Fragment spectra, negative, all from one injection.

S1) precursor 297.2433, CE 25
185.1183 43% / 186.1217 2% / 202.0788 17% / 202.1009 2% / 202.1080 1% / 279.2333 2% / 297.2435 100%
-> Tentatively the lipid FA 18:1;O (C18H34O3, [M-H]-). RT 1407 s.
Peaks: 185.1183 C10H17O3- (C8H16 lost) | 297.2435 precursor

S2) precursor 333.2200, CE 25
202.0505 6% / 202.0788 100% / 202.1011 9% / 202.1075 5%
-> Tentative composition C18H34ClO3-. Another ion of the same compound would help confirm this. Some main peaks are unassigned, so the spectrum may be mixed. RT 1407 s.

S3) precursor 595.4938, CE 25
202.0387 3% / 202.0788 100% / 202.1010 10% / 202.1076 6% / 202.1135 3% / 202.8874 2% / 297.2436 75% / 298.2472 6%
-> The ion is C36H67O6-. Another ion of the same compound would help confirm this. RT 1408 s.

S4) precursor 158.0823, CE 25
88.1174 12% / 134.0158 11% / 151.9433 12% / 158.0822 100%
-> Tentative composition C7H12NO3-. RT 1414 s.

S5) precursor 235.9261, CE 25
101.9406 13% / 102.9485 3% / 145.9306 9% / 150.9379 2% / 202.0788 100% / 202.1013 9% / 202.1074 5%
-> Reads as inorganic or metal-containing ion. RT 1415 s.

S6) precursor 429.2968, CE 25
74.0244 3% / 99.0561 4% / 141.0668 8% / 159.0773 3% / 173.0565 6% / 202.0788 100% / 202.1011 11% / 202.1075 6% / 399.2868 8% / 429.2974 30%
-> Unassigned. RT 1416 s.

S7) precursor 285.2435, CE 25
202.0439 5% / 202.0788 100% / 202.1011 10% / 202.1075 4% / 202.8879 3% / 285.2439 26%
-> Tentative composition C17H33O3-. Some main peaks are unassigned, so the spectrum may be mixed. RT 1416 s.

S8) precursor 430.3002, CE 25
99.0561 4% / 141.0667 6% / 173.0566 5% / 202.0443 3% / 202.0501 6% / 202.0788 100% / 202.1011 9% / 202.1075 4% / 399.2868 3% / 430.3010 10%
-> Formula candidates: C23H44NO4S-, score 0.21. RT 1417 s.

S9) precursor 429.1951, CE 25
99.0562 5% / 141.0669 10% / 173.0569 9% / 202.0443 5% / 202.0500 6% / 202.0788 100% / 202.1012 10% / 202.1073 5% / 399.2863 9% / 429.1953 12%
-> Not annotated. The spectrum may be mixed. RT 1417 s.

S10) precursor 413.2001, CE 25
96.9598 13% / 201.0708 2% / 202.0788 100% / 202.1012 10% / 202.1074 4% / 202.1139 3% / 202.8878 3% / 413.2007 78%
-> Formula candidates: C21H33O6S-, score 0.31. RT 1420 s.

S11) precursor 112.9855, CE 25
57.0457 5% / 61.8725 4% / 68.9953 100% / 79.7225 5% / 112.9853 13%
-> Tentatively Trifluoroacetic acid, O=C(O)C(F)(F)F (C2HF3O2, [M-H]-). Class: Carboxylic acids and derivatives. This scan alone may not settle the call. RT 1422 s.
Chance of each structure for C2HF3O2 [M-H]-: Trifluoroacetic acid, O=C(O)C(F)(F)F: 55% | 2,2-difluoro-2-hydroxyacetyl fluoride, O=C(F)C(O)(F)F: 6% | 3,3,4-trifluorodioxetane, FC1OOC1(F)F: 3% | not listed: 36%
Peaks: 68.9953 CF3- (CO2 lost) | 112.9853 precursor

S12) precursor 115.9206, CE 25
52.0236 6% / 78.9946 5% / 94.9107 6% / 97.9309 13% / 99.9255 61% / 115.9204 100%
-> Reads as inorganic or metal-containing ion. RT 1424 s.

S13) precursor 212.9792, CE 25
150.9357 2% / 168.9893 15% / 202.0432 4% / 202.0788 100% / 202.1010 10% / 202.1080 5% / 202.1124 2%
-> The ion is C4F7O2-. Some main peaks are unassigned, so the spectrum may be mixed. RT 1425 s.

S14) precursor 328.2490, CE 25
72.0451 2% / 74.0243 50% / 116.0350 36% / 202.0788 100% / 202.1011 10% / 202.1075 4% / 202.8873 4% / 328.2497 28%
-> The ion is C18H34NO4-. RT 1433 s.

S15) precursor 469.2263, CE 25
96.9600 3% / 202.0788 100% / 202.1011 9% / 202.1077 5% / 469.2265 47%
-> Probably not a sample metabolite as such: magnesium adduct ion, MgC18H36N3O8Na-. RT 1440 s.

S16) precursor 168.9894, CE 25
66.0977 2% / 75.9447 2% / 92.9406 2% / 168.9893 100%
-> Reads as inorganic or metal-containing ion. This scan alone may not settle the call. RT 1442 s.

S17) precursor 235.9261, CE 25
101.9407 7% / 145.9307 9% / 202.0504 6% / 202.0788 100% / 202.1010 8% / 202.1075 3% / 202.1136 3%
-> Reads as inorganic or metal-containing ion. RT 1442 s.

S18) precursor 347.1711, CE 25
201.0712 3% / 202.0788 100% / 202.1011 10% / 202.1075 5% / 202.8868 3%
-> Tentative composition C16H27O8-. Some main peaks are unassigned, so the spectrum may be mixed. RT 1455 s.

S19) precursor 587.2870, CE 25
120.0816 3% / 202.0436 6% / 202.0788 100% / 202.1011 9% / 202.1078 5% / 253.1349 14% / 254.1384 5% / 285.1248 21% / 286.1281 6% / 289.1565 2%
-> Unassigned. RT 1468 s.

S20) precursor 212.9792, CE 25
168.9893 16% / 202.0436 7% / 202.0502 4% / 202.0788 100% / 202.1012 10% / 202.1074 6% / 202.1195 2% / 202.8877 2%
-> The ion is C4F7O2-. Some main peaks are unassigned, so the spectrum may be mixed. RT 1468 s.

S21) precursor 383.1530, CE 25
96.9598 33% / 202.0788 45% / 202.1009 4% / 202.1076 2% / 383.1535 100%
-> Formula candidates: C19H27O6S-, score 0.33. RT 1476 s.

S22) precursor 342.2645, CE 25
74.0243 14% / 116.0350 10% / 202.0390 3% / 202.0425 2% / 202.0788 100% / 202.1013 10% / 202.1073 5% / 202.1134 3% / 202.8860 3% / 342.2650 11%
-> No annotation. RT 1489 s.

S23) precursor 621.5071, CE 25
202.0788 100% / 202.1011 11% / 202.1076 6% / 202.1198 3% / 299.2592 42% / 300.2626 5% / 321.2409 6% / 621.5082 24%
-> The ion is C36H70NaO6-. Another ion of the same compound would help confirm this. RT 1493 s.

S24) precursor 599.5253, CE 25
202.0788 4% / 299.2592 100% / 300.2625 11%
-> Tentative composition C36H71O6-. RT 1495 s.
Peaks: 299.2592 C18H35O3-

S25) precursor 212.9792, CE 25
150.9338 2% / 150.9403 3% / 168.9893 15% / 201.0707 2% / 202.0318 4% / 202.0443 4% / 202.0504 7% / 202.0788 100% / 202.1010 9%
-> The ion is C4F7O2-. Some main peaks are unassigned, so the spectrum may be mixed. RT 1502 s.

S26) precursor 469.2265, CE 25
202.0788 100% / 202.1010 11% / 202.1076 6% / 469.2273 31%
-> Probably not a sample metabolite as such: magnesium adduct ion, MgC18H36N3O8Na-. RT 1517 s.

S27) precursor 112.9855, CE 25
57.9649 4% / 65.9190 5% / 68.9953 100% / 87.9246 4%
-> Tentatively Trifluoroacetic acid, O=C(O)C(F)(F)F (C2HF3O2, [M-H]-). Class: Carboxylic acids and derivatives. RT 1520 s.
Chance of each structure for C2HF3O2 [M-H]-: Trifluoroacetic acid, O=C(O)C(F)(F)F: 64% | 2,2-difluoro-2-hydroxyacetyl fluoride, O=C(F)C(O)(F)F: 7% | 3,3,4-trifluorodioxetane, FC1OOC1(F)F: 4% | not listed: 25%
Peaks: 68.9953 CF3- (CO2 lost)

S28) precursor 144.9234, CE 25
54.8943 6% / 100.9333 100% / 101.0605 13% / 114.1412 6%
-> Reads as inorganic or metal-containing ion. RT 1521 s.

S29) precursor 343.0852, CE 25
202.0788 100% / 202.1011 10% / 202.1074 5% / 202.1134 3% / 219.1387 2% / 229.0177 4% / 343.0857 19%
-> Formula candidates: C14H14F3N4OS-, score 0.09. RT 1530 s.

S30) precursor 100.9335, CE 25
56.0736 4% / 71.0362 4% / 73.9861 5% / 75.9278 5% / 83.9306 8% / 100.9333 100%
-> Reads as inorganic or metal-containing ion. RT 1539 s.

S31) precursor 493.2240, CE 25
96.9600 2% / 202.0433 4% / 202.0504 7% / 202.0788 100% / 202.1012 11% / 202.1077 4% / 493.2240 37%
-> Unknown. RT 1543 s.

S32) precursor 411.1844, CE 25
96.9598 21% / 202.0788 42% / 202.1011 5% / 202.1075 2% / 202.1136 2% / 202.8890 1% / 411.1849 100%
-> Formula candidates: C21H31O6S-, score 0.31. RT 1562 s.

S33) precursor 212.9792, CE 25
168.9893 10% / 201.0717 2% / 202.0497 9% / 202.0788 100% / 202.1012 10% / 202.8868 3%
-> The ion is C4F7O2-. Some main peaks are unassigned, so the spectrum may be mixed. RT 1568 s.

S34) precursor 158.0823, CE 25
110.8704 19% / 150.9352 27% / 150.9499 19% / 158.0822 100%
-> Tentative composition C7H12NO3-. RT 1580 s.

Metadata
Organism: Homo sapiens
Acquired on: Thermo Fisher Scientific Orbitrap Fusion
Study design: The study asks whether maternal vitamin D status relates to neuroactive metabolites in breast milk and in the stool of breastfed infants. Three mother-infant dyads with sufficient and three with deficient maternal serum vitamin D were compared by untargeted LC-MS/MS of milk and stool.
Clinical group: maternal vitamin D deficient (25-D <20 ng/mL)
Material: infant stool
Extract: methanol
Run details: vitamin d status: Low; chromatography: Reversed phase; Phenomenex Luna C18 (100 mm x 1 mm, 3-micron, 100 angstrom Pore)
Study: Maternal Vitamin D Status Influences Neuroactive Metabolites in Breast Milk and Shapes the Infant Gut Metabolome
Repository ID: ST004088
